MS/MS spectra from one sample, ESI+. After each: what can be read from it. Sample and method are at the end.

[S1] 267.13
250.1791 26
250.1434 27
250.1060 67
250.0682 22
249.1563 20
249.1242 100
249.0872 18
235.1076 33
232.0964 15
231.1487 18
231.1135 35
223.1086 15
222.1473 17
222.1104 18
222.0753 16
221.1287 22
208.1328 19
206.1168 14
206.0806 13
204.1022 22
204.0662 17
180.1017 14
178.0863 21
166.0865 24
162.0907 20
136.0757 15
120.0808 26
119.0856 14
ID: No annotation. Retention 0.7 min.

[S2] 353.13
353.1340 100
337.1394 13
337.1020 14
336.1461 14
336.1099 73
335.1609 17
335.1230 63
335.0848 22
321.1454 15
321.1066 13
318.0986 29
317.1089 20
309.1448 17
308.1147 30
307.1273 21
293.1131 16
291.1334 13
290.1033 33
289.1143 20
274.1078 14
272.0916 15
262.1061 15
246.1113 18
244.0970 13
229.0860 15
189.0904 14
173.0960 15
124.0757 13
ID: Not annotated. Retention 0.7 min.

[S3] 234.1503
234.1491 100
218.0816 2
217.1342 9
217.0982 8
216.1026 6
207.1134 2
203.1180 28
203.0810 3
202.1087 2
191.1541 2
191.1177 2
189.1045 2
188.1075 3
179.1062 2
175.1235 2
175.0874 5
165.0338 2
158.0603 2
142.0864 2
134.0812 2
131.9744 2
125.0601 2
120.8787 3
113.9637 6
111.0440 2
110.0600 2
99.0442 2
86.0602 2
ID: Fragments with one fitting formula: 86.0602 C4H8NO+. Retention 0.7 min.

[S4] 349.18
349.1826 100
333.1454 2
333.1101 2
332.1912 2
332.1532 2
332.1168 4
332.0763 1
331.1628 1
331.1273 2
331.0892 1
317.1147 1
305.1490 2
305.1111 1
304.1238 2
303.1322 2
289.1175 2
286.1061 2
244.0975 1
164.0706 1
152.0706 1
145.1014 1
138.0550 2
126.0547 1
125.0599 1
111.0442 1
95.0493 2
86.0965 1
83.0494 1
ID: Fragments with one fitting formula: 145.1014 C11H13+, 86.0965 C5H12N+. Retention 0.7 min.

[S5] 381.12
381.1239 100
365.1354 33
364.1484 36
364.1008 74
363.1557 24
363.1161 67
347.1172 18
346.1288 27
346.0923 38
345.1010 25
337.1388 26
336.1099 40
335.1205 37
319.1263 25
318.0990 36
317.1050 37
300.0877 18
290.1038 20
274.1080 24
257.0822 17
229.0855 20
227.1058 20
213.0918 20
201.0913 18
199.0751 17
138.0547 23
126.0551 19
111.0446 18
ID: No confident match or formula. Retention 0.7 min.

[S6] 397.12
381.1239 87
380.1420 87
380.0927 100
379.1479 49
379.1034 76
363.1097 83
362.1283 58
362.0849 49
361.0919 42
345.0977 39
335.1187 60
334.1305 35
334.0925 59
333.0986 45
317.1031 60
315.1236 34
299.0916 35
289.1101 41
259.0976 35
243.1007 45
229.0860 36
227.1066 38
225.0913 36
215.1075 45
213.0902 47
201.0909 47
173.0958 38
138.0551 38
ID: Reads as metal adduct ion. Estimated probability 0.65. Retention 0.7 min.

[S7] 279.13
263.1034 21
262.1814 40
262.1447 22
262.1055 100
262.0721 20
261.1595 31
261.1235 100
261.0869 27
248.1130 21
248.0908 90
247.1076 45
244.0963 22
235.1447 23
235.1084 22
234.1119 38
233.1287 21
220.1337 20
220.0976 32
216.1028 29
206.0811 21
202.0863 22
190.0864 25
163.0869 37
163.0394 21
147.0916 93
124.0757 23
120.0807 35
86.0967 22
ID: Fragments with one fitting formula: 120.0807 C8H10N+, 86.0967 C5H12N+. Retention 0.7 min.

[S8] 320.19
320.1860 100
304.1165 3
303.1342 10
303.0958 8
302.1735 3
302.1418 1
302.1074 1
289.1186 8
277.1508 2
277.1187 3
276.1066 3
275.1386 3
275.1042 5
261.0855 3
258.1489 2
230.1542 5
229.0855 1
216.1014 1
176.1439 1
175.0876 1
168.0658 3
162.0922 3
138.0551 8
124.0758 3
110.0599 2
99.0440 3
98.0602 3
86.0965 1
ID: Fragments with one fitting formula: 86.0965 C5H12N+. Retention 0.7 min.

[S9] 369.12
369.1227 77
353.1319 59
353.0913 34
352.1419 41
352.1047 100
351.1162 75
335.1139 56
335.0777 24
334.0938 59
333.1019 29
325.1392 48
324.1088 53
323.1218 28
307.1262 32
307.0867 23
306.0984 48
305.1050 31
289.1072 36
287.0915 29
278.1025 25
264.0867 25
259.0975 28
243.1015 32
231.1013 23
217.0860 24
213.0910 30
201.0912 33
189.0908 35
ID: Reads as metal adduct ion. Estimated probability 0.52. Retention 0.7 min.

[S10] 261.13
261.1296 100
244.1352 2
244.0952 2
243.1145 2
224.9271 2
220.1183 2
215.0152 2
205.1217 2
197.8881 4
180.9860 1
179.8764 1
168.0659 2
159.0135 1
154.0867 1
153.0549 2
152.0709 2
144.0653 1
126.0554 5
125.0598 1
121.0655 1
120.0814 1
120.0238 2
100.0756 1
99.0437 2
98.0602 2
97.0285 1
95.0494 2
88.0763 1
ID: No annotation. Retention 0.7 min.

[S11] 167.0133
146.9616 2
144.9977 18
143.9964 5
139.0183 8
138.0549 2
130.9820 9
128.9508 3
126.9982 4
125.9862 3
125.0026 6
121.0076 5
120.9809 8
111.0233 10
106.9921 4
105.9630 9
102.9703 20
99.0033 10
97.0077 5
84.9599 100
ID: Reads as inorganic or metal-containing ion. A better scan would help confirm this. Estimated probability 0.76. Retention 0.7 min.

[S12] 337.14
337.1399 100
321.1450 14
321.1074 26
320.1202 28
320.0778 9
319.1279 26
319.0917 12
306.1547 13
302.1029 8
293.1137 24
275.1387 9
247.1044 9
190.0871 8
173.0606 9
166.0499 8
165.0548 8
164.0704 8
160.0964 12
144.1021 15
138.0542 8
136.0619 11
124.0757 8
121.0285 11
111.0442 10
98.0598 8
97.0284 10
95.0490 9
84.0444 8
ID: Fragments with one fitting formula: 84.0444 C4H6NO+. Retention 0.8 min.

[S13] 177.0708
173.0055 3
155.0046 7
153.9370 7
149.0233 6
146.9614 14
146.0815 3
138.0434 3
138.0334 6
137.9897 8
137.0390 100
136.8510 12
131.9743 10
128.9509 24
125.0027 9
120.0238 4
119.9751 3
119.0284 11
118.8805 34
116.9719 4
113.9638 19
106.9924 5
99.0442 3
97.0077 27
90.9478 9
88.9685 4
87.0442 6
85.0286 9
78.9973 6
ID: Fragments with one fitting formula: 87.0442 C4H7O2+, 85.0286 C4H5O2+. Retention 0.8 min.

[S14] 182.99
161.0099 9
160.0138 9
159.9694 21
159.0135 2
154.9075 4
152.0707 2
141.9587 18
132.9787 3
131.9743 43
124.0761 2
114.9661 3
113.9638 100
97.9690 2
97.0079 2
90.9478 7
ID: Reads as inorganic or metal-containing ion. Estimated probability 0.80. Retention 0.8 min.

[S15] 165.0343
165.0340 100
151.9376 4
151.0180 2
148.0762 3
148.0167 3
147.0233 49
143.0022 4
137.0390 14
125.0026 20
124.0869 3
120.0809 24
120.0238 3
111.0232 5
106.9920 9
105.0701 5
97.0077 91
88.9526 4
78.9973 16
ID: Unassigned. Retention 0.8 min.

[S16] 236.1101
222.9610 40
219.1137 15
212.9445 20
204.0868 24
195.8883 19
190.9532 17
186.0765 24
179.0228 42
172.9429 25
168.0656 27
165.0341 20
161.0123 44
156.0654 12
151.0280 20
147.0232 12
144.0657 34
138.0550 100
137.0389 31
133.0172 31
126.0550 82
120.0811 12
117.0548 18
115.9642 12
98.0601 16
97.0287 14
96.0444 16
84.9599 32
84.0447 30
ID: Fragments with one fitting formula: 120.0811 C8H10N+, 84.0447 C4H6NO+. Retention 0.8 min.

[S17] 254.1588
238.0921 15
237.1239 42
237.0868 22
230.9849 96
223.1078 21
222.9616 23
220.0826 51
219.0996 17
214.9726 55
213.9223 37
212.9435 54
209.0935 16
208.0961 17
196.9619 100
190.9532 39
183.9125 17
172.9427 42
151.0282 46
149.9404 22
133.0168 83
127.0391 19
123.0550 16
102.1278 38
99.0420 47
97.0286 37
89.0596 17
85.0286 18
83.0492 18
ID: Reads as inorganic or metal-containing ion. A better scan would help confirm this. Estimated probability 0.71. Retention 0.8 min.

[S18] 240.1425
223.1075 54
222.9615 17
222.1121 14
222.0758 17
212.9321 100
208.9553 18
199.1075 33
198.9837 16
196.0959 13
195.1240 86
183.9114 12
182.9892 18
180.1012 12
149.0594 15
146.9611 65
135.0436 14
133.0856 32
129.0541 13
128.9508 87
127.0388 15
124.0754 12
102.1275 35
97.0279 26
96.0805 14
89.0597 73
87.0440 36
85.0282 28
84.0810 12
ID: Fragments with one fitting formula: 102.1275 C6H16N+, 89.0597 C4H9O2+, 84.0810 C5H10N+. Retention 0.8 min.

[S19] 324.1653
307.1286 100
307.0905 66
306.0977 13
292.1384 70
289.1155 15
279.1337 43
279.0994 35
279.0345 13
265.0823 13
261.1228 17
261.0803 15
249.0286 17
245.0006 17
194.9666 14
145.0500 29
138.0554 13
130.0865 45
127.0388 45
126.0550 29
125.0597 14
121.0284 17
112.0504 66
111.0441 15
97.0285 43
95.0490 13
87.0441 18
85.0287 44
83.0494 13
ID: Fragments with one fitting formula: 87.0441 C4H7O2+, 85.0287 C4H5O2+. Retention 0.8 min.

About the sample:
Source given for the study: environmental samples
Mass spectrometer: Q Exactive
Preparation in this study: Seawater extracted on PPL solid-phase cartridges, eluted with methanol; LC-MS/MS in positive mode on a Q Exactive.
Extract: PPL solid-phase extraction
Method: positive mode
Material: seawater dissolved organic matter
Dataset: Marine DOM Hawaii K-Bay Survey
Accession: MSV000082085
